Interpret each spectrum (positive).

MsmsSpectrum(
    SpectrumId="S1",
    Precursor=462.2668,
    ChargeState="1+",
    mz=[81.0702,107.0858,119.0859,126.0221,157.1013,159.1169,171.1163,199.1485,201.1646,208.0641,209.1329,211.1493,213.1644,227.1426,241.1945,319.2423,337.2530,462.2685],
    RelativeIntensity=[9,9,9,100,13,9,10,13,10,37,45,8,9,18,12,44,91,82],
    ion=["C6H9+","C8H11+","C9H11+","C2H8NO3S+","C12H13+","C12H15+","C13H15+","C15H19+","C15H21+","C7H14NO4S+","C16H17+","","C16H21+","C16H19O+","C18H25+","C24H31+","C24H33O+","precursor"]
)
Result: Ion formula probably C26H40NO4S+. tR 362 s.

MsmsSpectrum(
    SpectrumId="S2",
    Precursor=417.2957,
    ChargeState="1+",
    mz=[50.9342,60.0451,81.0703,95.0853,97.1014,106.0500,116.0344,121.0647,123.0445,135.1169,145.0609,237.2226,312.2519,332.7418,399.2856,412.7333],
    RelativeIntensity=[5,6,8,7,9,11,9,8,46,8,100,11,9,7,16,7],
    ion=["","C2H6NO+","C6H9+","C7H11+","C7H13+","C3H8NO3+","C4H6NO3+","C8H9O+","C7H7O2+","C10H15+","C5H9N2O3+","","","","C21H39N2O5+ (loss of H2O)",""]
)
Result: C21H41N2O6+; most likely C21H40N2O6 as [M+H]+. No structure assigned. tR 363 s.
Possible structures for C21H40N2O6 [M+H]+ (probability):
- 0.14 CCCCCCCCCCCCCC(O)CC(=O)NCC(=O)NC(CO)C(=O)O (in silico)
- 0.06 CC(C)CCCCCCCCCCC(O)CC(=O)NCC(=O)NC(CO)C(=O)O (in silico)
- 0.80 something else

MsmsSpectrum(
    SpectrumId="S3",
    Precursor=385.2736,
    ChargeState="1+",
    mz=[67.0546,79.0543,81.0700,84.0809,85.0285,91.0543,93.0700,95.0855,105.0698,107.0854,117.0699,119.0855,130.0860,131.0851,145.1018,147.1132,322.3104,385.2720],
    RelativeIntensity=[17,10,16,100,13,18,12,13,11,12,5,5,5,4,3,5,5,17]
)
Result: Low-mass fragments fit 119.0855 C9H11+, 107.0854 C8H11+, 105.0698 C8H9+, 95.0855 C7H11+, 93.0700 C7H9+, 91.0543 C7H7+, 85.0285 C4H5O2+, 84.0809 C5H10N+, 81.0700 C6H9+, 79.0543 C6H7+, 67.0546 C5H7+. Formula: undetermined. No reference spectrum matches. tR 365 s.

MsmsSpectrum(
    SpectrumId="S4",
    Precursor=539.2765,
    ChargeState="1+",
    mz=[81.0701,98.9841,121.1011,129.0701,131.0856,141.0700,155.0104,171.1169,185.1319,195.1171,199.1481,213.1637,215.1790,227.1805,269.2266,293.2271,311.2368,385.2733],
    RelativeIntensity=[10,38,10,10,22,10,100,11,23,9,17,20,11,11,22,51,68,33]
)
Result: Low-mass fragments fit 171.1169 C13H15+, 141.0700 C11H9+, 131.0856 C10H11+, 129.0701 C10H9+, 121.1011 C9H13+, 81.0701 C6H9+. Tentative formulas, best first: C28H44O8P+ (96% of fragment height). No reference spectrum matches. tR 370 s.

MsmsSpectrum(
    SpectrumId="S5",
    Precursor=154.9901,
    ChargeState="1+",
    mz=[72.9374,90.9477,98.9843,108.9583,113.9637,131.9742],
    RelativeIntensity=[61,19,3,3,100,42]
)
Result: Likely inorganic or metal-containing ion. tR 372 s.

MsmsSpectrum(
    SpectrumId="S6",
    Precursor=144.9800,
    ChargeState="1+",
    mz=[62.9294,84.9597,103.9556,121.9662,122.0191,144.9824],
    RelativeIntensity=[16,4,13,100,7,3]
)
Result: Likely inorganic or metal-containing ion. This scan alone may not settle the call. tR 374 s.

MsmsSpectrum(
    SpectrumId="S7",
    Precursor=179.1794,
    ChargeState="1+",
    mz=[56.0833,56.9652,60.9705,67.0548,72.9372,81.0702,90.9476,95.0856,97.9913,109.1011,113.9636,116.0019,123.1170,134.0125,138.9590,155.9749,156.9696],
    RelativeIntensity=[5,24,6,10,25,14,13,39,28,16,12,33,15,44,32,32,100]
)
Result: Composition C13H23+; not identified further. This scan alone may not settle the call. Much of the strong signal is not assigned to this ion. tR 378 s.

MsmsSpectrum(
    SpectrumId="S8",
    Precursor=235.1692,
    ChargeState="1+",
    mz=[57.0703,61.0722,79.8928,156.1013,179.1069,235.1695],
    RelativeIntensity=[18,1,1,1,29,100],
    ion=["C4H9+","","","","C11H15O2+ (loss of C4H8)","precursor"]
)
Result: C15H23O2+; most likely C15H22O2 as [M+H]+. No structure assigned. tR 380 s.
Possible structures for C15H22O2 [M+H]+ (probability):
- 0.32 3,5-Ditert-butyl-4-hydroxybenzaldehyde, CC(C)(C)c1cc(C=O)cc(C(C)(C)C)c1O
- 0.07 butan-2-yl 4-tert-butylbenzoate, CCC(C)OC(=O)c1ccc(C(C)(C)C)cc1
- 0.06 3,5-Di-tert-butylsalicylaldehyde, CC(C)(C)c1cc(C=O)c(O)c(C(C)(C)C)c1
- 0.04 2-methylpropyl 4-butylbenzoate, CCCCc1ccc(C(=O)OCC(C)C)cc1
- 0.51 something else

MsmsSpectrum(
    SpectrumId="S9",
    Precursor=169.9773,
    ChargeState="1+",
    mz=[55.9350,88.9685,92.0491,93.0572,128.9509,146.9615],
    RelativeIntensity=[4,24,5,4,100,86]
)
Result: Likely inorganic or metal-containing ion. tR 380 s.

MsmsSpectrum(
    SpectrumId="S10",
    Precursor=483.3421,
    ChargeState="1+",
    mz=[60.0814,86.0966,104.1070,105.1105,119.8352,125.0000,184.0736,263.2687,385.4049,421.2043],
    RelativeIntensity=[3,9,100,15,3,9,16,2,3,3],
    ion=["","C5H12N+","C5H14NO+","","","","C9H12O4+•","","",""]
)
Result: Ion formula probably C26H47N2O6+. This scan alone may not settle the call. tR 381 s.
Possible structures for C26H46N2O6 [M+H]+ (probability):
- 0.11 COCCCOc1cc(COCC(N)C(O)CC(C(=O)NC(CO)C(C)C)C(C)C)ccc1C
- 0.89 something else

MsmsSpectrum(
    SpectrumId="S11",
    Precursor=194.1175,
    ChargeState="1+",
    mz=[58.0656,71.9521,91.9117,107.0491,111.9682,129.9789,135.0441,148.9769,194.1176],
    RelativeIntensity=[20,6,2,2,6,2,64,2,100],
    ion=["C3H8N+","","","","","","C8H7O2+ (loss of C3H9N)","","precursor"]
)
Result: Tentatively (4-carboxyphenyl)methyl-trimethylazanium, C[N+](C)(C)Cc1ccc(C(=O)O)cc1 (C11H16NO2, [M]+). tR 381 s.
Possible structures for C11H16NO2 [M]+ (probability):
- 0.58 (4-carboxyphenyl)methyl-trimethylazanium, C[N+](C)(C)Cc1ccc(C(=O)O)cc1
- 0.06 (3-carboxyphenyl)methyl-trimethylazanium, C[N+](C)(C)Cc1cccc(C(=O)O)c1
- 0.36 something else

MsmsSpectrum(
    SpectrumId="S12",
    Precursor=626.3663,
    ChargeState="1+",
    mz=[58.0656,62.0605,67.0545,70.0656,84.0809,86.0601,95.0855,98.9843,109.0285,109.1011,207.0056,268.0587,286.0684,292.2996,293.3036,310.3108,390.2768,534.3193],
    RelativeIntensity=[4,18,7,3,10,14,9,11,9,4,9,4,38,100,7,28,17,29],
    ion=["","C2H8NO+","C5H7+","","C5H10N+","C4H8NO+","C7H11+","H4O4P+","C6H5O2+","","C6H8O6P+","C8H15NO7P+","C8H17NO8P+","C20H38N+","","C20H40NO+","C20H41NO4P+","C26H49NO8P+ (loss of C3H8O3)"]
)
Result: Ion formula probably C29H57NO11P+. tR 383 s.

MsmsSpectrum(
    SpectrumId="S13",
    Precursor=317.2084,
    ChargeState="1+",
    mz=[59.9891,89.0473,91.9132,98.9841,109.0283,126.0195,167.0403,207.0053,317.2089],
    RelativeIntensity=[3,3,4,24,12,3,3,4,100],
    ion=["","","","","C6H5O2+","","","","precursor"]
)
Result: C18H30NaO3+; most likely C18H30O3 as [M+Na]+. No structure assigned. Another ion of the same compound would help confirm this. tR 386 s.

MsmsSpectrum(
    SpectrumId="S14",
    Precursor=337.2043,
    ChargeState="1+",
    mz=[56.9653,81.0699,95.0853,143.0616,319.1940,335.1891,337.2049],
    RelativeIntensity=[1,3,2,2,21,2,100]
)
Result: Losses from the precursor: H2O to 319.1940. Low-mass fragments fit 95.0853 C7H11+, 81.0699 C6H9+. Tentative formulas, best first: C19H30ClN2O+ (90% of fragment height). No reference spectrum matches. tR 387 s.

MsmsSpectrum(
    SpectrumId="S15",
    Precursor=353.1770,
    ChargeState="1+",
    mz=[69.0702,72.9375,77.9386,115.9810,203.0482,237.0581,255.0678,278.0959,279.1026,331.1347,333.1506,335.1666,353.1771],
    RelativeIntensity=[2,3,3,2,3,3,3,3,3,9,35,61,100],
    ion=["","","","","","C13H6FN4+","C13H8FN4O+ (loss of C7H14)","","","","","C20H20FN4+ (loss of H2O)","precursor"]
)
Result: C20H22FN4O+; most likely C20H21FN4O as [M+H]+. No structure assigned. This scan alone may not settle the call. tR 387 s.

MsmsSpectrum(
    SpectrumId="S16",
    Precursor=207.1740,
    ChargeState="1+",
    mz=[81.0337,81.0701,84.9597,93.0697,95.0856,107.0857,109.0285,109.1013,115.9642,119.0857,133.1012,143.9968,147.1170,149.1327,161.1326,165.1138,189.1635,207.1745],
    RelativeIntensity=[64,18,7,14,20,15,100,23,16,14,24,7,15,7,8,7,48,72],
    ion=["C5H5O+","C6H9+","","C7H9+","C7H11+","C8H11+","","C8H13+ (loss of C6H10O)","","C9H11+ (loss of C5H12O)","C10H13+ (loss of C4H10O)","","C11H15+ (loss of C3H8O)","C11H17+ (loss of C3H6O)","C12H17+ (loss of C2H6O)","","C14H21+ (loss of H2O)","precursor"]
)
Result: Composition C14H23O+; not identified further. tR 387 s.

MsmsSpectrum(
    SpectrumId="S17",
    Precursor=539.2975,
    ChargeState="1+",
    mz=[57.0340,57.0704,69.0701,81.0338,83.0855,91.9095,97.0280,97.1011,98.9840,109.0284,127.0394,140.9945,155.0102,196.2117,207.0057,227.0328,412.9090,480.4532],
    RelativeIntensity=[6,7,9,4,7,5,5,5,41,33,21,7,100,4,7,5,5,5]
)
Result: Low-mass fragments fit 127.0394 C6H7O3+, 109.0284 C6H5O2+, 83.0855 C6H11+, 69.0701 C5H9+, 57.0704 C4H9+, 57.0340 C3H5O+. Tentative formulas, best first: C25H48O10P+ (80% of fragment height). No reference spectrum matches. tR 388 s.

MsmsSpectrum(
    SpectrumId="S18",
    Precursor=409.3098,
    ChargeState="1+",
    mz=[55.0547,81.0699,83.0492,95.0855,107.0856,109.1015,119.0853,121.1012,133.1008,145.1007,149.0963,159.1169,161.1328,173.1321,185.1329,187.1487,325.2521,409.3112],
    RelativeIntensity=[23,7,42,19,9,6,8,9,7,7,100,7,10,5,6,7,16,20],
    ion=["C4H7+","C6H9+","C5H7O+","C7H11+","C8H11+","C8H13+","C9H11+","C9H13+","C10H13+","C11H13+","C10H13O+","C12H15+","C12H17+","C13H17+","C14H17+","C14H19+","C23H33O+ (loss of C5H8O)","precursor"]
)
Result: Ion formula probably C28H41O2+. tR 388 s.

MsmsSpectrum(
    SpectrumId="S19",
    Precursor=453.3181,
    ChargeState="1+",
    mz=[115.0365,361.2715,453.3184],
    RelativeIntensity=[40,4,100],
    ion=["C3H8NaO3+","C21H38NaO3+ (loss of C3H8O3)","precursor"]
)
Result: C24H46NaO6+; most likely C24H46O6 as [M+Na]+. No structure assigned. tR 393 s.

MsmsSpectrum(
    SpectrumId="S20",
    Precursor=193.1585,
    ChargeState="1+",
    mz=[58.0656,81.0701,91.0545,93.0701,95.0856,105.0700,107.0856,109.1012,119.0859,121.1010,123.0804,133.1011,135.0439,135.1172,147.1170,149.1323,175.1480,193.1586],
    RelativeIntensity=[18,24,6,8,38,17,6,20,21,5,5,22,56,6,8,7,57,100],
    ion=["","C6H9+","C7H7+","C7H9+","C7H11+ (loss of C6H10O)","C8H9+ (loss of C5H12O)","C8H11+ (loss of C5H10O)","C8H13+ (loss of C5H8O)","C9H11+ (loss of C4H10O)","C9H13+ (loss of C4H8O)","C8H11O+ (loss of C5H10)","C10H13+ (loss of C3H8O)","","C10H15+ (loss of C3H6O)","C11H15+ (loss of C2H6O)","C11H17+ (loss of C2H4O)","C13H19+ (loss of H2O)","precursor"]
)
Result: C13H21O+; most likely C13H20O as [M+H]+. No structure assigned. tR 394 s.

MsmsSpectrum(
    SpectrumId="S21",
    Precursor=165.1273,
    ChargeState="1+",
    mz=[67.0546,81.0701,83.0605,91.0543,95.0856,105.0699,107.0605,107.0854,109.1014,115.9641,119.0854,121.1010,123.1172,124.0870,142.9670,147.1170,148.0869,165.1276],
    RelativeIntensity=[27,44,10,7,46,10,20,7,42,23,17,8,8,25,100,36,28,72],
    ion=["C5H7+ (loss of C6H10O)","C6H9+ (loss of C5H8O)","","C7H7+ (loss of C4H10O)","C7H11+ (loss of C4H6O)","C8H9+ (loss of C3H8O)","","C8H11+ (loss of C3H6O)","C8H13+ (loss of C3H4O)","","C9H11+ (loss of C2H6O)","C9H13+ (loss of C2H4O)","C9H15+ (loss of C2H2O)","","","C11H15+ (loss of H2O)","","precursor"]
)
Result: Composition C11H17O+; not identified further. tR 395 s.

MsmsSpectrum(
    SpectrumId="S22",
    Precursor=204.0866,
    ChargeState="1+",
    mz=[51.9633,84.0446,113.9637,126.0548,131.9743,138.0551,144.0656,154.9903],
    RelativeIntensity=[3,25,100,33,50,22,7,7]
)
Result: Composition C8H14NO5+; not identified further. Much of the strong signal is not assigned to this ion. tR 397 s.

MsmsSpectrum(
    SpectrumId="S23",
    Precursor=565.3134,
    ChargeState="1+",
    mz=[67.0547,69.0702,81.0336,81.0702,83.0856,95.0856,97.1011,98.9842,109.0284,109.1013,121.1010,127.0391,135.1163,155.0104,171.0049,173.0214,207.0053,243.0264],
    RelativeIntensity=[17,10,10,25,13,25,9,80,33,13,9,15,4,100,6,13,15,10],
    ion=["C5H7+","C5H9+","C5H5O+","C6H9+","C6H11+","C7H11+","C7H13+","H4O4P+","C6H5O2+","C8H13+","C9H13+","C6H7O3+","C10H15+","C3H8O5P+","C3H8O6P+","C3H10O6P+","C6H8O6P+","C6H12O8P+"]
)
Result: Ion formula probably C27H50O10P+. tR 398 s.

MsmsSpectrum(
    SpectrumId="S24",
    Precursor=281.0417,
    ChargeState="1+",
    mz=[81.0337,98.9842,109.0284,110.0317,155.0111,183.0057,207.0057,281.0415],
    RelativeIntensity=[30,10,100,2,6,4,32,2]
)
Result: Tentative formulas, best first: C9H14O8P+ (82% of fragment height); C14H10NaO5+ (82% of fragment height). Top candidate: [M+H]+ of C9H13O8P. If C9H14O8P+: peaks explained: 207.0057 C6H8O6P+, 155.0111 C3H8O5P+, 109.0284 C6H5O2+, 98.9842 H4O4P+, 81.0337 C5H5O+. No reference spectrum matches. tR 399 s.

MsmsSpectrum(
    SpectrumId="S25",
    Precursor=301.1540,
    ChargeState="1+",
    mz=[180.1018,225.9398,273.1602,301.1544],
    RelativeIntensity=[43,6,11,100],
    ion=["C10H14NO2+","","C16H21N2O2+ (loss of CO)","precursor"]
)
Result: C17H21N2O3+; most likely C17H20N2O3 as [M+H]+. No structure assigned. tR 400 s.

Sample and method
Source: Mus musculus
Mass spectrometer: Q Exactive
Study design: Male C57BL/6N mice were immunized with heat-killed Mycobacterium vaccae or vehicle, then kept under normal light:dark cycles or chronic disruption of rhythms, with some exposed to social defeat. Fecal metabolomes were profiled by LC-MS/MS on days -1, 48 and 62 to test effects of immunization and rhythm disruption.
Latitude and longitude as deposited: 40.10 N, 107.25 W
Treatment: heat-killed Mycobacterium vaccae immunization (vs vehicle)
Material: feces
Strain: C57BL/6N
Time: day 48
Method: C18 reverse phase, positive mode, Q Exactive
Setting: chronic disruption of rhythms
Social defeat: SHC
Title: ONR Primary - Stool
